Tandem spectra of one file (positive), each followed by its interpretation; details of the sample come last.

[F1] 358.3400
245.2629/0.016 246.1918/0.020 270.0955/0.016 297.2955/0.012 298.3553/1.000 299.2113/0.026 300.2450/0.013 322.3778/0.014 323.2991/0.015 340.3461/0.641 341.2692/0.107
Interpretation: Best ion formula, uncertain: C20H44N3O2+. This scan alone may not settle the call. Some main peaks are unassigned, so the spectrum may be mixed. Observed at 35.2 min.

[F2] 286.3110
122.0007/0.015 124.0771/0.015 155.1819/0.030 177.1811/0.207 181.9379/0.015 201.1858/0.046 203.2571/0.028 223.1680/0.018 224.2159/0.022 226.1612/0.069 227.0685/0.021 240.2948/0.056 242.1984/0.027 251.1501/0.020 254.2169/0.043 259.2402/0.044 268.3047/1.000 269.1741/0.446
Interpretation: Best ion formula, uncertain: C18H40NO+. This scan alone may not settle the call. Observed at 33.0 min.

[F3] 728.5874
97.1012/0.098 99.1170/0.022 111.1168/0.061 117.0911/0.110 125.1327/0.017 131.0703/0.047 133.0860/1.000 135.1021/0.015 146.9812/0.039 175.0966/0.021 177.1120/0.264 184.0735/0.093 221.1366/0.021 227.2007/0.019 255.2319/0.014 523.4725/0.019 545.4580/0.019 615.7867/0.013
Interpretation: Tentatively CCCCCCCCCCCCCCCCCCOCCOCCOCCOCCOCCOCCOCCOCCOCCOCCO or a related isomer (C38H78O11, [M+NH4]+). This scan alone may not settle the call. Observed at 32.7 min.
Assigned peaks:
- 97.1012 C7H13+
- 111.1168 C8H15+
- 117.0911 C6H13O2+
- 131.0703 C6H11O3+
Chance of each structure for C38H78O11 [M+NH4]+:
- CCCCCCCCCCCCCCCCCCOCCOCCOCCOCCOCCOCCOCCOCCOCCOCCO: 57%
- other: 43%

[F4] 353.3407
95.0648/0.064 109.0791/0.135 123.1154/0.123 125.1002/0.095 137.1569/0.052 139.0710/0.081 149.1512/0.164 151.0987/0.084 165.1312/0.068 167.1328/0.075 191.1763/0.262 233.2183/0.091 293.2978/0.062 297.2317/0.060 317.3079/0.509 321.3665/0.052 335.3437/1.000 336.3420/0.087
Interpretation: The ion is C23H45O2+. This scan alone may not settle the call. Some main peaks are unassigned, so the spectrum may be mixed. Observed at 32.9 min.

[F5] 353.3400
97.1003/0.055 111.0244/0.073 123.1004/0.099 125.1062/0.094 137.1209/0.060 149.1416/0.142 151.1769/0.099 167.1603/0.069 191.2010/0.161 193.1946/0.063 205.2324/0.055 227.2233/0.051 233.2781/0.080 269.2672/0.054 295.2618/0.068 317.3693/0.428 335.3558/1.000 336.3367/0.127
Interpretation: The ion is C23H45O2+. This scan alone may not settle the call. Some main peaks are unassigned, so the spectrum may be mixed. Observed at 34.0 min.

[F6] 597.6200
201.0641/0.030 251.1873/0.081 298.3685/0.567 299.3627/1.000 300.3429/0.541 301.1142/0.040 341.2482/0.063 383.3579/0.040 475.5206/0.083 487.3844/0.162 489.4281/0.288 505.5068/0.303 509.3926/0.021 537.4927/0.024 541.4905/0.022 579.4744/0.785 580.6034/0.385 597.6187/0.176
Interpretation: Best ion formula, uncertain: C38H79N2O2+. What was isolated is the M+2 isotope of that ion. Observed at 35.1 min.

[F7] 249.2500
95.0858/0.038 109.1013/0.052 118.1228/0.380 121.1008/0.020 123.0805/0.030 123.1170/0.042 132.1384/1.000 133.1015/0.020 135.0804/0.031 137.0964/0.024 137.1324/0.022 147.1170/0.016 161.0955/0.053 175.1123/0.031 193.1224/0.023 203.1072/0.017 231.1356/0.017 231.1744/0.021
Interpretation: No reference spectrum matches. No confident formula. Observed at 33.5 min.

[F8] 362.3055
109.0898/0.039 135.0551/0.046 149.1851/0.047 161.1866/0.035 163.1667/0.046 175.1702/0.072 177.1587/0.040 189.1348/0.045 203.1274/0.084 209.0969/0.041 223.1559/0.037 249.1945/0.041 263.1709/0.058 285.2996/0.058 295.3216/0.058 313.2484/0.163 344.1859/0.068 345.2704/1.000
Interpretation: Best ion formula, uncertain: C23H40NO2+. Some main peaks are unassigned, so the spectrum may be mixed. Observed at 33.8 min.

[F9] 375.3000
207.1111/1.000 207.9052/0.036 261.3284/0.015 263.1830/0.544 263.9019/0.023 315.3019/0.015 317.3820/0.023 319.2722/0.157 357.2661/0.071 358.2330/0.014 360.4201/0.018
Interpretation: Best ion formula, uncertain: C23H39N2O2+. This scan alone may not settle the call. Observed at 35.4 min.

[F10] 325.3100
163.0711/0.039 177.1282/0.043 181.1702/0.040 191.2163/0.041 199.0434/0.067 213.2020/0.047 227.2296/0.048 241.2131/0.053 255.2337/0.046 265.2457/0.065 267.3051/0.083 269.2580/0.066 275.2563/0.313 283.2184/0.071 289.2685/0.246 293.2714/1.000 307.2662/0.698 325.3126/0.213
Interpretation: The ion is C21H41O2+. This scan alone may not settle the call. Some main peaks are unassigned, so the spectrum may be mixed. Observed at 33.4 min.

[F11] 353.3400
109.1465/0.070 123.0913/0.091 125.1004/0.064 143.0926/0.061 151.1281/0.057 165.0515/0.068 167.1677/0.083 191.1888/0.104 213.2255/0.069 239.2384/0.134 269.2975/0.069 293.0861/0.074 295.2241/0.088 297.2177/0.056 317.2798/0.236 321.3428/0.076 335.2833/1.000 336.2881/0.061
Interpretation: The ion is C23H45O2+. This scan alone may not settle the call. Observed at 35.8 min.

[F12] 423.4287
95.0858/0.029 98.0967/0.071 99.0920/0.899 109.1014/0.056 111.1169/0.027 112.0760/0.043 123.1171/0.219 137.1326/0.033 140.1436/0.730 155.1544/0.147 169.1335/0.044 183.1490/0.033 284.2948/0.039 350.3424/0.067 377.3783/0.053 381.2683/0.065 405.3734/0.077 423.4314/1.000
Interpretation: Ion C27H55N2O+, likely [M+H]+ of C27H54N2O; structure open. Observed at 34.8 min.
Assigned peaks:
- 98.0967 C6H12N+
- 99.0920 C5H11N2+
- 109.1014 C8H13+
- 112.0760 C6H10NO+
- 123.1171 C9H15+
- 140.1436 C9H18N+
- 155.1544 C9H19N2+
- 169.1335 C9H17N2O+
- 284.2948 C18H38NO+
- 350.3424 C23H44NO+
- 377.3783 C26H49O+
- 423.4314 C27H55N2O+ (precursor)
Chance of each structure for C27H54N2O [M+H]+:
- N-(2,2,6,6-tetramethylpiperidin-4-yl)octadecanamide, CCCCCCCCCCCCCCCCCC(=O)NC1CC(C)(C)NC(C)(C)C1: 46%
- other: 54%

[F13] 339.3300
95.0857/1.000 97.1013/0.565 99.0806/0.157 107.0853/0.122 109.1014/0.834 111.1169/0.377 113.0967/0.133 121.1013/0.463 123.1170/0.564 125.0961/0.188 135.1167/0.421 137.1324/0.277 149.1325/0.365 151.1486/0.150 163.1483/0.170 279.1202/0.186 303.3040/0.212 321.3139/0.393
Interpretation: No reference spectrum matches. No confident formula. Small ions: 111.1169 C8H15+, 109.1014 C8H13+, 97.1013 C7H13+, 95.0857 C7H11+. Observed at 33.2 min.

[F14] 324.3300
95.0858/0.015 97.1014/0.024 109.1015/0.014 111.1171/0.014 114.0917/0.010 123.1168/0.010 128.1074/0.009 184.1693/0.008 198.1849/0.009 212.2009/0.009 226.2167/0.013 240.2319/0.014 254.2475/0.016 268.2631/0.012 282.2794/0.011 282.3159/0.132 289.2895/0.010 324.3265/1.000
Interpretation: Ion C21H42NO+, likely [M+H]+ of C21H41NO; structure open. Observed at 34.2 min.
Assigned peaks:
- 95.0858 C7H11+
- 97.1014 C7H13+
- 109.1015 C8H13+
- 111.1171 C8H15+
- 114.0917 C6H12NO+
- 123.1168 C9H15+
- 128.1074 C7H14NO+
- 184.1693 C11H22NO+
- 198.1849 C12H24NO+
- 212.2009 C13H26NO+
- 226.2167 C14H28NO+
- 240.2319 C15H30NO+
- 254.2475 C16H32NO+
- 268.2631 C17H34NO+
- 282.2794 C18H36NO+
- 282.3159 C19H40N+
- 289.2895 C21H37+
- 324.3265 C21H42NO+ (precursor)

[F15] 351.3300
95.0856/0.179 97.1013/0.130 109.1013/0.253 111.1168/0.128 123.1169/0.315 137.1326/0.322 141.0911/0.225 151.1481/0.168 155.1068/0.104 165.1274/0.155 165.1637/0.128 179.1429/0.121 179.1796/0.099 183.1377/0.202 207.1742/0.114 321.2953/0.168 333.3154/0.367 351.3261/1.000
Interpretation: Best ion formula, uncertain: C23H43O2+. Observed at 33.1 min.
Assigned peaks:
- 95.0856 C7H11+
- 97.1013 C7H13+
- 109.1013 C8H13+
- 111.1168 C8H15+
- 123.1169 C9H15+
- 137.1326 C10H17+
- 141.0911 C8H13O2+
- 151.1481 C11H19+
- 155.1068 C9H15O2+
- 165.1274 C11H17O+
- 165.1637 C12H21+
- 179.1429 C12H19O+
- 179.1796 C13H23+
- 183.1377 C11H19O2+
- 207.1742 C14H23O+
- 333.3154 C23H41O+
- 351.3261 C23H43O2+ (precursor)

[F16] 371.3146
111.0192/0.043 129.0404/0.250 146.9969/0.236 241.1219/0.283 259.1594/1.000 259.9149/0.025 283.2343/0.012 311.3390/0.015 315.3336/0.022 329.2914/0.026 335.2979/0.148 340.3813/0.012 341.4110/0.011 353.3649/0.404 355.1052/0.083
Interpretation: The ion is C22H43O4+. This scan alone may not settle the call. Some main peaks are unassigned, so the spectrum may be mixed. Observed at 33.3 min.

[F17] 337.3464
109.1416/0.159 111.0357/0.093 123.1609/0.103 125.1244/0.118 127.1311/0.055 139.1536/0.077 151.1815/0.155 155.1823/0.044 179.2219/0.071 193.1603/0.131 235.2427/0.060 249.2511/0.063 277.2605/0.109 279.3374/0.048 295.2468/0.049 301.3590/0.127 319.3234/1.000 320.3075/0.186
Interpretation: The ion is C23H45O+. This scan alone may not settle the call. Some main peaks are unassigned, so the spectrum may be mixed. Observed at 34.5 min.

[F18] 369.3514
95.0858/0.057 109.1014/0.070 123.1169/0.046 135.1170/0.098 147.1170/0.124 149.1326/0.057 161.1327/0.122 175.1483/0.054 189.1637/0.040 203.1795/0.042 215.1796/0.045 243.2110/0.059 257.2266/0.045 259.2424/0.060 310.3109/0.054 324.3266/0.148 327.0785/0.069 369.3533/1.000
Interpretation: The ion is C27H45+. Likely class: Steroids and steroid derivatives. Observed at 34.6 min.
Assigned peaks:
- 95.0858 C7H11+
- 109.1014 C8H13+
- 123.1169 C9H15+
- 135.1170 C10H15+
- 147.1170 C11H15+
- 149.1326 C11H17+
- 161.1327 C12H17+
- 175.1483 C13H19+
- 189.1637 C14H21+
- 203.1795 C15H23+
- 215.1796 C16H23+
- 243.2110 C18H27+
- 257.2266 C19H29+
- 259.2424 C19H31+
- 369.3533 C27H45+ (precursor)

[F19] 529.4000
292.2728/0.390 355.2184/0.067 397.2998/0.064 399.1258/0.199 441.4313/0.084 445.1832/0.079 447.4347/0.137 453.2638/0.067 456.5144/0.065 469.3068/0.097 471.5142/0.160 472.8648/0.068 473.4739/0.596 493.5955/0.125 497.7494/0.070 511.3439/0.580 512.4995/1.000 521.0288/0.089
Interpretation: Best ion formula, uncertain: C32H53N2O4+. This scan alone may not settle the call. Some main peaks are unassigned, so the spectrum may be mixed. Observed at 32.7 min.

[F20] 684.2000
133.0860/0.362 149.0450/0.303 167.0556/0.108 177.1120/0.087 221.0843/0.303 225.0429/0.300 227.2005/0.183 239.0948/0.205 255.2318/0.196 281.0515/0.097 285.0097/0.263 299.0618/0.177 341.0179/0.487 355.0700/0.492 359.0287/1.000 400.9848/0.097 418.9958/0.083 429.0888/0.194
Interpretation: Likely siloxane background ion. Observed at 33.1 min.

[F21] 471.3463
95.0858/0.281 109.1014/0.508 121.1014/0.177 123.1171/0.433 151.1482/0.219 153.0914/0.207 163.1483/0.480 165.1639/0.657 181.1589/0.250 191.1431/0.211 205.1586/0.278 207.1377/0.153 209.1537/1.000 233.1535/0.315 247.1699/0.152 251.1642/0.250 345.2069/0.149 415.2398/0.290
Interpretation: Ion C30H47O4+, likely [M+H]+ of C30H46O4; structure open. Observed at 32.4 min.
Assigned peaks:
- 95.0858 C7H11+
- 109.1014 C8H13+
- 121.1014 C9H13+
- 123.1171 C9H15+
- 151.1482 C11H19+
- 153.0914 C9H13O2+
- 163.1483 C12H19+
- 165.1639 C12H21+
- 181.1589 C12H21O+
- 191.1431 C13H19O+
- 205.1586 C14H21O+
- 207.1377 C13H19O2+
- 209.1537 C13H21O2+
- 233.1535 C15H21O2+
- 247.1699 C16H23O2+
- 251.1642 C15H23O3+
- 345.2069 C21H29O4+

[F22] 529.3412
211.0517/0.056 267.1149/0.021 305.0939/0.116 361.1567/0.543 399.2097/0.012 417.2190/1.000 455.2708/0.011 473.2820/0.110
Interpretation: Best ion formula, uncertain: C32H50O4P+. Observed at 34.7 min.
Assigned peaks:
- 211.0517 C10H12O3P+
- 305.0939 C16H18O4P+
- 361.1567 C20H26O4P+
- 417.2190 C24H34O4P+
- 473.2820 C28H42O4P+

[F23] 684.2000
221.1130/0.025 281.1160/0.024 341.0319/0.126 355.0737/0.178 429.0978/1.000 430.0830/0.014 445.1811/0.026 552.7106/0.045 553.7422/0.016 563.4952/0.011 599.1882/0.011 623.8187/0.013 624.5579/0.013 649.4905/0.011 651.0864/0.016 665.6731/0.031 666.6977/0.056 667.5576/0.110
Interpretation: Likely siloxane background ion. This scan alone may not settle the call. Observed at 35.5 min.

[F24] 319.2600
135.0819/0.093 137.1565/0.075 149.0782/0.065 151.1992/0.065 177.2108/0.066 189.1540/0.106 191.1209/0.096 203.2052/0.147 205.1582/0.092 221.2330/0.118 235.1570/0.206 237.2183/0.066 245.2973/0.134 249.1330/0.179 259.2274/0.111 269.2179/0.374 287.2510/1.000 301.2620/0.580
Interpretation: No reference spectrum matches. No confident formula. Observed at 32.3 min.

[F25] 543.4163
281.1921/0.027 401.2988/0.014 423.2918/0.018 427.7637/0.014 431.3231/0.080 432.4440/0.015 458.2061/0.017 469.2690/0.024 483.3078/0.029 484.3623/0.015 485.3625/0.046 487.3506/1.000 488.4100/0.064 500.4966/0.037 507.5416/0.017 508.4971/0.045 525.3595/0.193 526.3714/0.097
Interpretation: Best ion formula, uncertain: C33H55N2O4+. This scan alone may not settle the call. Observed at 34.3 min.
Assigned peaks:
- 485.3625 C31H49O4+
- 487.3506 C29H47N2O4+
- 488.4100 C31H54NO3+

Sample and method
Species: Homo sapiens
Instrument: LTQ Orbitrap Velos
Sample: method: lipidomics LC-MS/MS, HSST3 column, positive mode; time: 12 h; treatment: icMERS-CoV infection; material: primary lung fibroblasts
Data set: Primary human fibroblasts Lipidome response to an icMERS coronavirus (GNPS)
